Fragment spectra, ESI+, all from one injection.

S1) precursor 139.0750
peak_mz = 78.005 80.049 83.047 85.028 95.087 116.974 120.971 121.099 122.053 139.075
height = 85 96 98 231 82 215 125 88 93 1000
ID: The ion is C8H11O2+. This scan alone may not settle the call. Retention time: 514 s.

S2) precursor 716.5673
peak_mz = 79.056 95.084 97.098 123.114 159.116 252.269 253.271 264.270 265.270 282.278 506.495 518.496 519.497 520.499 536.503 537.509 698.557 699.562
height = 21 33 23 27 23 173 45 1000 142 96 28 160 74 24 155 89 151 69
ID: Neutral losses: H2O to 698.557, C6H12O6 to 536.503. The ion is C40H78NO9+. This scan alone may not settle the call. Retention time: 517 s.

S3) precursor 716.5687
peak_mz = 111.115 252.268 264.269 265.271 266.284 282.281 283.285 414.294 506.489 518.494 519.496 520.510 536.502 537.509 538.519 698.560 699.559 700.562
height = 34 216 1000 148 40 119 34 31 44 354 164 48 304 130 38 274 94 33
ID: C40H78NO9+; most likely C40H77NO9 as [M+H]+. No structure assigned. Class: Sphingolipids. This scan alone may not settle the call. (p = 0.75). Retention time: 519 s.

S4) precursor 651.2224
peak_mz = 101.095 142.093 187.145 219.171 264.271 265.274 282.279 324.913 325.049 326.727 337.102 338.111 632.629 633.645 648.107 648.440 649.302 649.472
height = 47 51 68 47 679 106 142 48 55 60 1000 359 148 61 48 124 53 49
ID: Best ion formula, uncertain: C36H36NaO10+. This scan alone may not settle the call. (p = 0.80). Retention time: 520 s.

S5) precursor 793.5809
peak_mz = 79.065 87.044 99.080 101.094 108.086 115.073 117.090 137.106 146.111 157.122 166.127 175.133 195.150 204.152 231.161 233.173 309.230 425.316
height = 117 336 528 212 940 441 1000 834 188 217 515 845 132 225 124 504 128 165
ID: Fragments with one fitting formula: 157.122 C9H17O2+, 99.080 C6H11O+, 87.044 C4H7O2+. No formula scored well. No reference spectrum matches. Retention time: 521 s.

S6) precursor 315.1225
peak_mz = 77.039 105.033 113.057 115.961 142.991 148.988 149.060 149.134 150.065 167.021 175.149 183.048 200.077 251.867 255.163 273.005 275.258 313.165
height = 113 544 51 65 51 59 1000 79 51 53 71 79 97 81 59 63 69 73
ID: [M+H]+ of C18H18O5; best candidate, uncertain: Diethylene glycol dibenzoate, O=C(OCCOCCOC(=O)c1ccccc1)c1ccccc1. This scan alone may not settle the call. (p = 0.63). Retention time: 523 s.
Structure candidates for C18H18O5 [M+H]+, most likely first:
- Diethylene glycol dibenzoate, O=C(OCCOCCOC(=O)c1ccccc1)c1ccccc1 (0.63)
- 2-[2-(2-benzoyloxyethoxy)ethyl]benzoic acid, O=C(OCCOCCc1ccccc1C(=O)O)c1ccccc1 (0.06)
- something else (0.31)

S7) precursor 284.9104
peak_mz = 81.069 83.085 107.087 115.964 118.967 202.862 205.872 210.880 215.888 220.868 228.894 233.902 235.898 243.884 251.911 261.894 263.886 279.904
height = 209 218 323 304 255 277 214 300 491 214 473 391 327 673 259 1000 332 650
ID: Reads as inorganic or metal-containing ion. (p = 0.65). Retention time: 523 s.

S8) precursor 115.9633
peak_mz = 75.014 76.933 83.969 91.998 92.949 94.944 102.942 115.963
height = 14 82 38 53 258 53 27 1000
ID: Reads as inorganic or metal-containing ion. This scan alone may not settle the call. (p = 0.78). Retention time: 524 s.

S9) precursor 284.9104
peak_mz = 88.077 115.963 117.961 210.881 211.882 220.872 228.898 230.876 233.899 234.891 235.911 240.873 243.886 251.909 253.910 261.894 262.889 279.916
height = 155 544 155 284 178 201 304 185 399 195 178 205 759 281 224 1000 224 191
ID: Reads as inorganic or metal-containing ion. (p = 0.65). Retention time: 524 s.

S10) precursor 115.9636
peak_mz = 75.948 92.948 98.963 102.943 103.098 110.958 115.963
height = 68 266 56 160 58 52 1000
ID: Reads as inorganic or metal-containing ion. (p = 0.80). Retention time: 525 s.

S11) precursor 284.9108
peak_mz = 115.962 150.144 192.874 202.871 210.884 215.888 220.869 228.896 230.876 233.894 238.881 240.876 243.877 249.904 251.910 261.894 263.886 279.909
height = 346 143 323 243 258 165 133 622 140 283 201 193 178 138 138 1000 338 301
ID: Reads as inorganic or metal-containing ion. (p = 0.65). Retention time: 525 s.

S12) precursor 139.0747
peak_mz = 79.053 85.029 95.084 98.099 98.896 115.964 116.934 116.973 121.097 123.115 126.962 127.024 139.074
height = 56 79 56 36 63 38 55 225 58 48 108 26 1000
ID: Neutral losses: CO2 to 95.084, C2H4O2 to 79.053. Best ion formula, uncertain: C8H11O2+. This scan alone may not settle the call. Retention time: 525 s.

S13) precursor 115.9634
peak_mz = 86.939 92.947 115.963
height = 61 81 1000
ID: Reads as inorganic or metal-containing ion. This scan alone may not settle the call. (p = 0.78). Retention time: 526 s.

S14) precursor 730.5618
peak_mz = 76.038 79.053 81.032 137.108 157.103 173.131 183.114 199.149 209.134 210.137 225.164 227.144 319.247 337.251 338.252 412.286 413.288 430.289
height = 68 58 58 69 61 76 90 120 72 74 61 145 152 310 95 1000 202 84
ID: No formula scored well. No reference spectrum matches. Retention time: 527 s.

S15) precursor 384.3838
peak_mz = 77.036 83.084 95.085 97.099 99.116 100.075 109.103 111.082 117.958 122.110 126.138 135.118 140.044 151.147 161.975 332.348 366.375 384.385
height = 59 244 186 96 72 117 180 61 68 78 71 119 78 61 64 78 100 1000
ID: Fragments with one fitting formula: 140.044 C5H6N3O2+, 99.116 C7H15+, 95.085 C7H11+. No formula scored well. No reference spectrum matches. Retention time: 528 s.

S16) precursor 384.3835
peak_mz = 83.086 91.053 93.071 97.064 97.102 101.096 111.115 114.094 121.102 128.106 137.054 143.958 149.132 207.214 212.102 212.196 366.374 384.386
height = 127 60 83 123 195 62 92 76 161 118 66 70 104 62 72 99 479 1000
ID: Fragments with one fitting formula: 149.132 C11H17+, 101.096 C6H13O+, 97.102 C7H13+. No formula scored well. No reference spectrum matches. Retention time: 528 s.

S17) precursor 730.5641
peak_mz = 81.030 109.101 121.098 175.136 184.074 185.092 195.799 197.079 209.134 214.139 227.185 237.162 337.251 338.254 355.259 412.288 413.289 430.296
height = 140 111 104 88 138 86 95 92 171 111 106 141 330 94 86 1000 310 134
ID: Fragments with one fitting formula: 109.101 C8H13+. No formula scored well. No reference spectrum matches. Retention time: 529 s.

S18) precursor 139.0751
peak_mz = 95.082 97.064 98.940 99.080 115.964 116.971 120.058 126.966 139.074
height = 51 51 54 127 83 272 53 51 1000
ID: Neutral losses: C2H2O to 97.064. C8H11O2+; most likely C8H10O2 as [M+H]+. No structure assigned. Retention time: 529 s.

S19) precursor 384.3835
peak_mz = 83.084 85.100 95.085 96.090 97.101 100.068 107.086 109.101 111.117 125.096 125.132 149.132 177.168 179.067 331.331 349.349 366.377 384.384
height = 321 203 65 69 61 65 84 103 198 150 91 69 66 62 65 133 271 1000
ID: Best ion formula, uncertain: C24H50NO2+. Possibly formed in the source. Retention time: 529 s.

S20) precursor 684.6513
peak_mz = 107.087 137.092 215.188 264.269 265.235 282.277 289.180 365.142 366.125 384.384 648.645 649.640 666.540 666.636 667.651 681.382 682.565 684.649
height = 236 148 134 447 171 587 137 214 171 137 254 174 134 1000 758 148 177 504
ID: Best ion formula, uncertain: C42H86NO5+. Retention time: 529 s.

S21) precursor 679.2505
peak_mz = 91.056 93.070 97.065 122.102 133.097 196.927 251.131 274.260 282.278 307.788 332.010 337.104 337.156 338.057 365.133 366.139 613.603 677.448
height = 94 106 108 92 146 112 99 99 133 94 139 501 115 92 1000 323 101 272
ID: Fragments with one fitting formula: 133.097 C5H13N2O2+, 97.065 C6H9O+, 93.070 C7H9+. No formula scored well. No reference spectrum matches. Retention time: 530 s.

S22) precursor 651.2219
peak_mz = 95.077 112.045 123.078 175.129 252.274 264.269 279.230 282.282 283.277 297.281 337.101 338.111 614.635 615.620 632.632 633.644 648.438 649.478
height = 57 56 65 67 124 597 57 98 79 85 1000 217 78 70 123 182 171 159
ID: Best ion formula, uncertain: C36H36NaO10+. This scan alone may not settle the call. Much of the strong signal is not assigned to this ion. Retention time: 531 s.

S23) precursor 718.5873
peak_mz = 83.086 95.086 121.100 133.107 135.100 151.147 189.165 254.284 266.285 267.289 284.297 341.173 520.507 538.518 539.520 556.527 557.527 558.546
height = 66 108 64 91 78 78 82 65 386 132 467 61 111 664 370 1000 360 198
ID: Fragments with one fitting formula: 151.147 C11H19+, 95.086 C7H11+. No formula scored well. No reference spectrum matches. Retention time: 531 s.

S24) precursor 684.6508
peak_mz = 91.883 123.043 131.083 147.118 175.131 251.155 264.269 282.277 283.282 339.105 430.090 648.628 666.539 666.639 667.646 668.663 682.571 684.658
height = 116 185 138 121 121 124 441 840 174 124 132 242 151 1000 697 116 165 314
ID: Neutral losses: H2O to 666.639, 2 H2O to 648.628. A weak lead: Cer 42:0;O4, C42H85NO5, [M+H]+. (p = 0.67). Retention time: 531 s.

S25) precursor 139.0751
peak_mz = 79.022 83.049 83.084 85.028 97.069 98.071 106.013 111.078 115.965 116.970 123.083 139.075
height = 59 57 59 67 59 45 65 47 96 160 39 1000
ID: Best ion formula, uncertain: C8H11O2+. This scan alone may not settle the call. Retention time: 532 s.

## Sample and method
Sample origin: Homo sapiens
Acquired on: maXis
Preparation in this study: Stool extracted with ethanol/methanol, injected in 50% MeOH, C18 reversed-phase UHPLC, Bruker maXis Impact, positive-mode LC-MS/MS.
Extract: ethanol extraction
Recent antibiotic use: <6 months
Material: stool
Data set: CMI - UVA Fecal Metabolomics 10.11.2018
